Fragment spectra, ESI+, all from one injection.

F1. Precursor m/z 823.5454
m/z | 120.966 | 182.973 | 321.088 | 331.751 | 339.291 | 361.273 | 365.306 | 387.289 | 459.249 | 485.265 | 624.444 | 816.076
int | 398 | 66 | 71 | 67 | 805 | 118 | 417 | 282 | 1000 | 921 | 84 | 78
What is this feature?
Tentative composition C44H81NaO10P+.
Fragment ions: 339.291 C21H39O3+ | 365.306 C23H41O3+ | 387.289 C25H39O3+

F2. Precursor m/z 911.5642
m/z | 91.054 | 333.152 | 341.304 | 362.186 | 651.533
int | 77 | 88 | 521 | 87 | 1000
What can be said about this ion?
Likely formula C49H83O13P ([M+H]+, ion C49H84O13P+).
Fragment ions: 91.054 C7H7+ | 341.304 C21H41O3+

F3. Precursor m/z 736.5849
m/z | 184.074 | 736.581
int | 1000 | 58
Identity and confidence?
Tentative composition C40H83NO8P+.
Fragment ions: 184.074 C5H15NO4P+ | 736.581 C40H83NO8P+ (precursor)
Candidates for C40H83NO8P [M]+, with the chance of each: 0.12 CCCCCCCCCCCCCCCC(=O)OCC(COP(=O)(O)OCC[N+](C)(C)C)OC(O)CCCCCCCCCCCCCCC | 0.88 other

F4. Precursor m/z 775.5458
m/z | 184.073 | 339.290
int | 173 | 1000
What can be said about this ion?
Likely formula C42H79O10P ([M+H]+, ion C42H80O10P+). Likely class: Glycerophospholipids.
Fragment ions: 184.073 C9H12O4+• | 339.290 C21H39O3+

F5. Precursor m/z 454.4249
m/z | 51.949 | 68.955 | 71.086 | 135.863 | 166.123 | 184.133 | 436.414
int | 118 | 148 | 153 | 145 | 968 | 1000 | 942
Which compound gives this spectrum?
[M+H]+ of C28H55NO3; a weak lead is 10-(octadecylamino)-10-oxodecanoic acid, CCCCCCCCCCCCCCCCCCNC(=O)CCCCCCCCC(=O)O or something close to it. Likely class: Fatty Acyls.
Fragment ions: 71.086 C5H11+ | 166.123 C10H16NO+ | 184.133 C10H18NO2+ | 436.414 C28H54NO2+ loss of H2O
Candidates for C28H55NO3 [M+H]+, with the chance of each: 0.68 10-(octadecylamino)-10-oxodecanoic acid, CCCCCCCCCCCCCCCCCCNC(=O)CCCCCCCCC(=O)O | 0.32 other

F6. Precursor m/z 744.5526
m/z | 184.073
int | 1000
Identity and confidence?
Likely formula C41H78NO8P ([M+H]+, ion C41H79NO8P+).
Fragment ions: 184.073 C5H15NO4P+

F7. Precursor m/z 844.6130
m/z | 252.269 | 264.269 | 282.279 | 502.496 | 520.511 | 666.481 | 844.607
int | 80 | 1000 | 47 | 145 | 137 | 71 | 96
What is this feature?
Likely the lipid Hex2Cer 34:1;O2 (C46H87NO13, [M+H-H2O]+).
Fragment ions: 252.269 C17H34N+ | 264.269 C18H34N+ | 282.279 C18H36NO+ | 520.511 C34H66NO2+ | 666.481 C34H68NO11+ loss of C12H18O | 844.607 C46H86NO12+ (precursor)

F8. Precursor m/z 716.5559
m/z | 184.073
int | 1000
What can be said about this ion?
Likely the lipid PC O-32:2 (C40H78NO7P, [M+H]+).
Fragment ions: 184.073 C5H15NO4P+

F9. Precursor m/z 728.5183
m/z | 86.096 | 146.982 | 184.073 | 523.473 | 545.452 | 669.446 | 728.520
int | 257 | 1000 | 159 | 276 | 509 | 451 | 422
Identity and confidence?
Likely formula C38H76NO8P ([M+Na]+, ion C38H76NNaO8P+).
Fragment ions: 86.096 C5H12N+ | 146.982 C2H5NaO4P+ | 523.473 C33H63O4+ | 669.446 C35H67NaO8P+ loss of C3H9N | 728.520 C38H76NNaO8P+ (precursor)

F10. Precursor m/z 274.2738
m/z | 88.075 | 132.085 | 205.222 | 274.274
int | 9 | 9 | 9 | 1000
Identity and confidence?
Tentative composition C16H36NO2+.

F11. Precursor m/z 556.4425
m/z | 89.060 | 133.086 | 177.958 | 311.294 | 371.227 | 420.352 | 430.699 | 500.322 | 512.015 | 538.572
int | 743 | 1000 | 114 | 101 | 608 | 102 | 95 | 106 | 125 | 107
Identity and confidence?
[M+NH4]+ of C28H58O9; probably Octaethylene glycol monododecyl ether, CCCCCCCCCCCCOCCOCCOCCOCCOCCOCCOCCOCCO or a near isomer.
Fragment ions: 89.060 C4H9O2+ | 133.086 C6H13O3+ | 371.227 C16H35O9+ loss of C12H27N
Candidates for C28H58O9 [M+NH4]+, with the chance of each: 0.72 Octaethylene glycol monododecyl ether, CCCCCCCCCCCCOCCOCCOCCOCCOCCOCCOCCOCCO | 0.28 other

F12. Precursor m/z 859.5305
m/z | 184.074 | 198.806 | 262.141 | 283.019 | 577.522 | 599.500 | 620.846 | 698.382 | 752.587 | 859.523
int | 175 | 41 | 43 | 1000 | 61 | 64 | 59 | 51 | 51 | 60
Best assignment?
Likely formula C43H81O13P ([M+Na]+, ion C43H81NaO13P+). Likely class: Glycerophospholipids.
Fragment ions: 184.074 C9H12O4+• | 283.019 C6H13NaO9P+ | 599.500 C37H68NaO4+ | 859.523 C43H81NaO13P+ (precursor)

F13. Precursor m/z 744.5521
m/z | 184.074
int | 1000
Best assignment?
Likely formula C41H78NO8P ([M+H]+, ion C41H79NO8P+).
Fragment ions: 184.074 C5H15NO4P+

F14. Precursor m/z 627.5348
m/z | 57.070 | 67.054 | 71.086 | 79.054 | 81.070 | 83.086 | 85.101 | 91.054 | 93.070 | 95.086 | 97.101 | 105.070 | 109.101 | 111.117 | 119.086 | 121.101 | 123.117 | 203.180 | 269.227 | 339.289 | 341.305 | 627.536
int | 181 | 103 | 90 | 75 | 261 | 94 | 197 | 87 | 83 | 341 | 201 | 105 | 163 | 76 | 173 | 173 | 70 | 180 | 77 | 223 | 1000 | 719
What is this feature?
Likely formula C41H72O5 ([M+H-H2O]+, ion C41H71O4+).
Fragment ions: 57.070 C4H9+ | 67.054 C5H7+ | 71.086 C5H11+ | 79.054 C6H7+ | 81.070 C6H9+ | 83.086 C6H11+ | 85.101 C6H13+ | 91.054 C7H7+ | 93.070 C7H9+ | 95.086 C7H11+ | 97.101 C7H13+ | 105.070 C8H9+ | 109.101 C8H13+ | 111.117 C8H15+ | 119.086 C9H11+ | 121.101 C9H13+ | 123.117 C9H15+ | 203.180 C15H23+ | 269.227 C20H29+ | 339.289 C21H39O3+ | 341.305 C21H41O3+ | 627.536 C41H71O4+ (precursor)

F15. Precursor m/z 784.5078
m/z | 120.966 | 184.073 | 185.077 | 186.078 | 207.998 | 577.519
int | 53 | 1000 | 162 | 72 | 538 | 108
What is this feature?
Tentative composition C40H76NNaO10P+.
Fragment ions: 207.998 C3H8NNaO6P+

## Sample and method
Organism or sample type: Homo sapiens
Mass spectrometer: Thermo Q Exactive Orbitrap
Preparation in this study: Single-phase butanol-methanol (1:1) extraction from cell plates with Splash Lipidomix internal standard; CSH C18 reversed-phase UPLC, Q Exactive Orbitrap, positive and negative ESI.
Material: LNCaP AI cells
Method: positive polarity, reversed-phase C18
Extract: butanol-methanol (1:1)
Strain: LNCaP AI
Sample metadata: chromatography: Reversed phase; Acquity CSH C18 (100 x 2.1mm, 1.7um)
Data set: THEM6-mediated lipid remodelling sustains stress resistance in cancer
